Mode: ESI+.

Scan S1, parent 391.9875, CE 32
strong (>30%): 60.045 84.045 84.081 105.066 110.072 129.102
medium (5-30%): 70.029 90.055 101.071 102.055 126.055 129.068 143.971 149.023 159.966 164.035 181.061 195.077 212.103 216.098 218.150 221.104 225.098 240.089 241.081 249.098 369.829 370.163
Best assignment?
By mass alone: 129.102 C6H13N2O+, 126.055 C6H8NO2+, 110.072 C5H8N3+, 105.066 C3H9N2O2+, 102.055 C4H8NO2+, 101.071 C4H9N2O+, 90.055 C3H8NO2+, 84.081 C5H10N+, 84.045 C4H6NO+, 70.029 C3H4NO+, 60.045 C2H6NO+. Possible markers: 110.072 (histidine immonium), 84.081 (lysine or pipecolate immonium), 84.045 (glutamate or glutamine fragment). No confident formula. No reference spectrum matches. The spectrum may be mixed. RT 1.2 min.

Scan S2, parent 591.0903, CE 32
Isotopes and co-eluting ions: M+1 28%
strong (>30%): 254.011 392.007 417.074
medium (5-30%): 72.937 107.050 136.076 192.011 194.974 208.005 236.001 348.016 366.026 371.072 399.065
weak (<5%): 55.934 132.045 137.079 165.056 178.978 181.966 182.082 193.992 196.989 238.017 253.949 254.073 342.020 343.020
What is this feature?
By mass alone: 136.076 C8H10NO+, 107.050 C7H7O+. Possible markers: 136.076 (tyrosine immonium). No confident formula. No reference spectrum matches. RT 1.6 min.

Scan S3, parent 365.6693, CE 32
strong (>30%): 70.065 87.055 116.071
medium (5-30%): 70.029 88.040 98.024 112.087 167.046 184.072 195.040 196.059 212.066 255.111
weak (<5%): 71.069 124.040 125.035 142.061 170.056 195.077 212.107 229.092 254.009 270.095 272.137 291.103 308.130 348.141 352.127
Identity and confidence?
By mass alone: 116.071 C5H10NO2+, 112.087 C5H10N3+, 98.024 C4H4NO2+, 88.040 C3H6NO2+, 87.055 C3H7N2O+, 70.065 C4H8N+, 70.029 C3H4NO+. Possible markers: 70.065 (proline immonium). No confident formula. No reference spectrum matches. The spectrum may be mixed. RT 1.6 min.

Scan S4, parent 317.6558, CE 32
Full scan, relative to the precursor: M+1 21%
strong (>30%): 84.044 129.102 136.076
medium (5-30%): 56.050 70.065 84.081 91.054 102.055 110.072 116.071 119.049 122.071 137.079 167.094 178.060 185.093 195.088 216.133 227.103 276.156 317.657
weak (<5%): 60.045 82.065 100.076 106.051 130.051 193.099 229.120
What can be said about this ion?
By mass alone: 116.071 C5H10NO2+, 110.072 C5H8N3+, 102.055 C4H8NO2+, 91.054 C7H7+, 84.081 C5H10N+, 84.044 C4H6NO+, 70.065 C4H8N+, 56.050 C3H6N+. Possible markers: 110.072 (histidine immonium), 84.081 (lysine or pipecolate immonium), 84.044 (glutamate or glutamine fragment). No confident formula. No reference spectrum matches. RT 1.7 min.

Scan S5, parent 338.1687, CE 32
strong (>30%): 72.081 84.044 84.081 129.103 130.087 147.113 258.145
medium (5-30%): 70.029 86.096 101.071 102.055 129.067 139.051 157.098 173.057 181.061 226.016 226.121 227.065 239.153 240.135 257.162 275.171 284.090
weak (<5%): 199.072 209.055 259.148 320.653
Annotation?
By mass alone: 157.098 C7H13N2O2+, 147.113 C6H15N2O2+, 139.051 C6H7N2O2+, 130.087 C6H12NO2+, 129.103 C6H13N2O+, 102.055 C4H8NO2+, 101.071 C4H9N2O+, 86.096 C5H12N+, 84.081 C5H10N+, 84.044 C4H6NO+, 72.081 C4H10N+, 70.029 C3H4NO+. Possible markers: 84.081 (lysine or pipecolate immonium), 84.044 (glutamate or glutamine fragment). Formula candidates: C14H25N3NaO5+ (86% of fragment height). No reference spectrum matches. RT 1.9 min.

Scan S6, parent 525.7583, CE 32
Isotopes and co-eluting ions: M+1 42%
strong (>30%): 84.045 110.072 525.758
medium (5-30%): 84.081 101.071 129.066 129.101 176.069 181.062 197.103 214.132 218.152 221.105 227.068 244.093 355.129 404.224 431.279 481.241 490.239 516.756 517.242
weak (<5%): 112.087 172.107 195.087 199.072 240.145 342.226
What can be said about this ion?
By mass alone: 129.066 C5H9N2O2+, 112.087 C5H10N3+, 110.072 C5H8N3+, 101.071 C4H9N2O+, 84.081 C5H10N+, 84.045 C4H6NO+. Possible markers: 110.072 (histidine immonium), 84.081 (lysine or pipecolate immonium), 84.045 (glutamate or glutamine fragment). No confident formula. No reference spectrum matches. RT 2.0 min.

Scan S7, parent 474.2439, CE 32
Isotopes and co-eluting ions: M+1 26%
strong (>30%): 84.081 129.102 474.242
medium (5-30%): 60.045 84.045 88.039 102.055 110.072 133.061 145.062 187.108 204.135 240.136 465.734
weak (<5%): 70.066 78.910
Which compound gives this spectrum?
By mass alone: 129.102 C6H13N2O+, 110.072 C5H8N3+, 102.055 C4H8NO2+, 88.039 C3H6NO2+, 84.081 C5H10N+, 84.045 C4H6NO+, 60.045 C2H6NO+. Possible markers: 84.081 (lysine or pipecolate immonium), 84.045 (glutamate or glutamine fragment). Formula candidates: C21H36N3O9+ (87% of fragment height). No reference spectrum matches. RT 2.1 min.

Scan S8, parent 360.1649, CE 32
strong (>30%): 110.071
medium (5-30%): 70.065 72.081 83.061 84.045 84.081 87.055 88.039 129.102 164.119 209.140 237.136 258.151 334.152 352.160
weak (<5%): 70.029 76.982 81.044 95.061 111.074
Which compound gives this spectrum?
By mass alone: 129.102 C6H13N2O+, 110.071 C5H8N3+, 88.039 C3H6NO2+, 87.055 C3H7N2O+, 84.081 C5H10N+, 84.045 C4H6NO+, 83.061 C4H7N2+, 72.081 C4H10N+, 70.065 C4H8N+. Possible markers: 110.071 (histidine immonium), 84.081 (lysine or pipecolate immonium). No confident formula. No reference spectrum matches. The spectrum may be mixed. RT 2.5 min.

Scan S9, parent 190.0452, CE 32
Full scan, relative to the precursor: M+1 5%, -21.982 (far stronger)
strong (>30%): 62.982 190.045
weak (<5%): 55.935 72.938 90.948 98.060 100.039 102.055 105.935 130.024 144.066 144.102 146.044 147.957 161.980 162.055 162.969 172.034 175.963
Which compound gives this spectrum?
No confident formula. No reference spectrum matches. RT 2.6 min.

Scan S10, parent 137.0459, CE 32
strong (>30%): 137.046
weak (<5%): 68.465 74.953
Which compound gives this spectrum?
Composition C5H5N4O+; not identified further. This scan alone may not settle the call. The spectrum may be mixed. RT 2.8 min.

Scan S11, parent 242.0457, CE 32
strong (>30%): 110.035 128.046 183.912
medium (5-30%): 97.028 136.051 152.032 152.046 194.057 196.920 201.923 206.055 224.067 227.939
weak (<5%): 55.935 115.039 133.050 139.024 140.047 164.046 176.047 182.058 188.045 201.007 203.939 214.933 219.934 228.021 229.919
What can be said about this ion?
Composition C8H13NNaO4S+; not identified further. Another ion of the same compound would help confirm this. The spectrum may be mixed. RT 2.9 min.

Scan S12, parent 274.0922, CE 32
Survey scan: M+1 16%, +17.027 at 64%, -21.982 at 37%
strong (>30%): 121.029 [C7H5O2+ loss of C4H11NO5] 167.033 [C8H7O4+ loss of C3H9NO3] 197.044 [C9H9O5+ loss of C2H7NO2] 274.093 [precursor]
medium (5-30%): 60.045 [C2H6NO+] 84.045 [C4H6NO+ loss of C7H10O6] 103.038 124.039 [C6H6NO2+ loss of C5H10O5] 136.043 138.058 150.054 151.038 154.050 [C7H8NO3+ loss of C4H8O4] 166.049 [C8H8NO3+ loss of C3H8O4] 172.060 [C7H10NO4+ loss of C4H6O3] 179.033 [C9H7O4+ loss of C2H9NO3] 196.059 214.071 [C9H12NO5+ loss of C2H4O2] 232.082 [C9H14NO6+ loss of C2H2O] 256.080
Identity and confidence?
Ion C11H16NO7+, likely [M+H-2H2O]+ of C11H19NO9; structure open. RT 3.0 min.
Structure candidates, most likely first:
  0.30 N-acetylneuraminate, CC(=O)NC1C(O)CC(O)(C(=O)O)OC1C(O)C(O)CO as [M+H-2H2O]+
  0.21 5-N-Acetyl-2-deoxy-2,3-didehydro-neuraminic acid, CC(=O)NC1C(O)C=C(C(=O)O)OC1C(O)C(O)CO as [M+H-H2O]+
  0.04 N-acetyl-2,7-anhydro-alpha-neuraminic acid, CC(=O)NC1C(O)CC2(C(=O)O)OC(C(O)CO)C1O2 as [M+H-H2O]+
  0.04 CC(=O)NC1C2CC(O)(OC1C(O)C(O)CO)C(=O)O2 as [M+H-H2O]+
  0.41 something else

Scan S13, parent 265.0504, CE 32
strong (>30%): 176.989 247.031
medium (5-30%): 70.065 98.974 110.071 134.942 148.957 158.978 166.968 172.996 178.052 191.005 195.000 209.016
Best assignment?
By mass alone: 110.071 C5H8N3+, 70.065 C4H8N+. No confident formula. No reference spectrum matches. The spectrum may be mixed. RT 3.2 min.

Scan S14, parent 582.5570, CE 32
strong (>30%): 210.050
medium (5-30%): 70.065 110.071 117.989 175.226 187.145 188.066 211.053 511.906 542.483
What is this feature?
By mass alone: 110.071 C5H8N3+, 70.065 C4H8N+. No confident formula. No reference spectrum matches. RT 3.4 min.

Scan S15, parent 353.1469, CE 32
strong (>30%): 188.068 [C9H11NNaO2+ loss of C9H11NO2]
medium (5-30%): 70.065 [C4H8N+] 84.045 [C4H6NO+] 86.096 [C5H12N+] 110.072 120.081 [C8H10N+] 287.153 296.158 343.696 344.191
weak (<5%): 72.080 85.049 102.055 [C4H8NO2+] 112.088 166.113 167.119 206.067 265.117 [C11H18N2NaO4+ loss of C7H4] 302.811 314.177 335.116
Identity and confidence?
Tentative composition C18H22N2NaO4+. The spectrum may be mixed. RT 3.4 min.

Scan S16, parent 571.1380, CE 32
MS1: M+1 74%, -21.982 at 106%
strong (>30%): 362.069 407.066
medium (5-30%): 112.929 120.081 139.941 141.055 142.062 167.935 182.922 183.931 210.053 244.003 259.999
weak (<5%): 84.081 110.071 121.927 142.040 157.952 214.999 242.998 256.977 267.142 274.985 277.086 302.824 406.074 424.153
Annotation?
By mass alone: 141.055 C7H9O3+, 120.081 C8H10N+. No confident formula. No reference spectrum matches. RT 3.4 min.

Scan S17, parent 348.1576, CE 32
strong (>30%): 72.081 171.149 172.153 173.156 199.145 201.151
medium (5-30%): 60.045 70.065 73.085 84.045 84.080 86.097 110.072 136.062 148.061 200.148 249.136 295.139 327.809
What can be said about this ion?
By mass alone: 171.149 C9H19N2O+, 148.061 C6H6N5+, 136.062 C5H6N5+, 110.072 C5H8N3+, 86.097 C5H12N+, 84.080 C5H10N+, 84.045 C4H6NO+, 72.081 C4H10N+, 70.065 C4H8N+, 60.045 C2H6NO+. Possible markers: 110.072 (histidine immonium), 84.045 (glutamate or glutamine fragment), 70.065 (proline immonium). No confident formula. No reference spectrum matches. The spectrum may be mixed. RT 3.4 min.

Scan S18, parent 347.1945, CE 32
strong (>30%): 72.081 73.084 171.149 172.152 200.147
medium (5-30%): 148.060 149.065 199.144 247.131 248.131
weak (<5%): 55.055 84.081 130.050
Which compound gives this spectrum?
By mass alone: 171.149 C9H19N2O+, 148.060 C5H10NO4+, 72.081 C4H10N+. No confident formula. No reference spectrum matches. The spectrum may be mixed. RT 3.4 min.

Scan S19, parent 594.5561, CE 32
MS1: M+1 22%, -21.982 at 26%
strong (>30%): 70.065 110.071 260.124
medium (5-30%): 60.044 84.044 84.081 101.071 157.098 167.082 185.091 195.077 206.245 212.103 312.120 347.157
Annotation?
By mass alone: 167.082 C8H11N2O2+, 110.071 C5H8N3+, 101.071 C4H9N2O+, 84.081 C5H10N+, 84.044 C4H6NO+, 70.065 C4H8N+, 60.044 C2H6NO+. Possible markers: 110.071 (histidine immonium), 84.081 (lysine or pipecolate immonium), 84.044 (glutamate or glutamine fragment). No confident formula. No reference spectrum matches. RT 3.5 min.

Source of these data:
MS platform: Thermo Q Exactive HF-X Orbitrap
Run type: pooled QC
Sample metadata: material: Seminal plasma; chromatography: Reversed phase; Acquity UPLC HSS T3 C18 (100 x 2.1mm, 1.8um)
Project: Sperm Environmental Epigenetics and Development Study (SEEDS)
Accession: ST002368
